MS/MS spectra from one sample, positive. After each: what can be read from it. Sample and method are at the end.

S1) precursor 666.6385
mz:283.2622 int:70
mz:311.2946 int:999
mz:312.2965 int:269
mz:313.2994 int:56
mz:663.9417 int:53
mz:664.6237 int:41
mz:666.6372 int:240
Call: Ion formula probably C42H84NO4+. Estimated probability 0.64. RT = 10.1 min.
Chance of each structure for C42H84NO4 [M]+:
- dimethylbis[2-(octadecanoyloxy)ethyl]azanium, CCCCCCCCCCCCCCCCCC(=O)OCC[N+](C)(C)CCOC(=O)CCCCCCCCCCCCCCCCC (0.30)
- something else (0.70)
Fragment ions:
- 666.6372 C42H84NO4+ (precursor)
- 311.2946 C20H39O2+
- 283.2622 C18H35O2+

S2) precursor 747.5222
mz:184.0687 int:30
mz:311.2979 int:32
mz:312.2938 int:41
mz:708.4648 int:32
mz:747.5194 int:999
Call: Ion formula probably C38H76NaO12+. A better scan would help confirm this. RT = 10.6 min

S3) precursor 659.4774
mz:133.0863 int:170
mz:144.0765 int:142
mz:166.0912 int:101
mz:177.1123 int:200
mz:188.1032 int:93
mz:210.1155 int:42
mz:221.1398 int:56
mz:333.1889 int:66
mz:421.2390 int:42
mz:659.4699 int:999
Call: Ion formula probably C34H68NaO10+. A better scan would help confirm this. Estimated probability 0.62. RT = 10.7 min.
Chance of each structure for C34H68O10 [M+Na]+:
- CCCCCCCCCCCCCCCCCC(=O)OCCOCCOCCOCCOCCOCCOCCOCCO (0.36)
- something else (0.64)

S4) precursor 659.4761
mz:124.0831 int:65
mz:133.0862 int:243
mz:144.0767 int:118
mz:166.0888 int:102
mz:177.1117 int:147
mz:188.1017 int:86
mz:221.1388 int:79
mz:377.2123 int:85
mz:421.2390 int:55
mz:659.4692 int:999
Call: [M+Na]+ of C34H68O10; a weak lead is CCCCCCCCCCCCCCCCCC(=O)OCCOCCOCCOCCOCCOCCOCCOCCO or something close to it. A better scan would help confirm this. Estimated probability 0.52. RT = 10.7 min.
Chance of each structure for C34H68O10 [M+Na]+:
- CCCCCCCCCCCCCCCCCC(=O)OCCOCCOCCOCCOCCOCCOCCOCCO (0.52)
- something else (0.48)

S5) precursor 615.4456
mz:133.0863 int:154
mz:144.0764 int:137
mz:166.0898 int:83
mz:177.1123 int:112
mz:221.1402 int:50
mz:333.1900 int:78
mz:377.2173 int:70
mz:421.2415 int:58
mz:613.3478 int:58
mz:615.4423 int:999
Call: Likely formula C32H64O9 ([M+Na]+, ion C32H64NaO9+). Likely class: Fatty Acyls. Another ion of the same compound would help confirm this. Estimated probability 0.86. RT = 10.7 min

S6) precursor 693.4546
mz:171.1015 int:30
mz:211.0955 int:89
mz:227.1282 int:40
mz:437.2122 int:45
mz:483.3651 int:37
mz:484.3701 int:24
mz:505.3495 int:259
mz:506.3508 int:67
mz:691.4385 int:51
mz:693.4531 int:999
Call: Ion formula probably C37H66NaO10+. RT = 10.8 min.
Fragment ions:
- 693.4531 C37H66NaO10+ (precursor)
- 437.2122 C21H34NaO8+
- 227.1282 C12H19O4+
- 171.1015 C9H15O3+

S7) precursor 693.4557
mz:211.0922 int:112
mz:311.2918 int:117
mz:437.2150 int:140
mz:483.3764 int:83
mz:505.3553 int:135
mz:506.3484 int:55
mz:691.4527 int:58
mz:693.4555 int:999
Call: Ion formula probably C37H66NaO10+. RT = 10.8 min.
Fragment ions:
- 483.3764 C30H52NaO3+
- 437.2150 C21H34NaO8+
- 311.2918 C20H39O2+
- 211.0922 C9H16NaO4+

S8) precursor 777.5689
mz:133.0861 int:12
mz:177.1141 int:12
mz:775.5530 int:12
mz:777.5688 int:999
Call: Composition C40H82NaO12+; not identified further. Another ion of the same compound would help confirm this. Estimated probability 0.95. RT = 11.1 min.
Fragment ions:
- 777.5688 C40H82NaO12+ (precursor)
- 177.1141 C8H17O4+
- 133.0861 C6H13O3+

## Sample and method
Study organism: Homo sapiens
Mass spectrometer: maXis
Sample: material: child mattress dust; health: asthma
Data set: Mattress Dust
Accession: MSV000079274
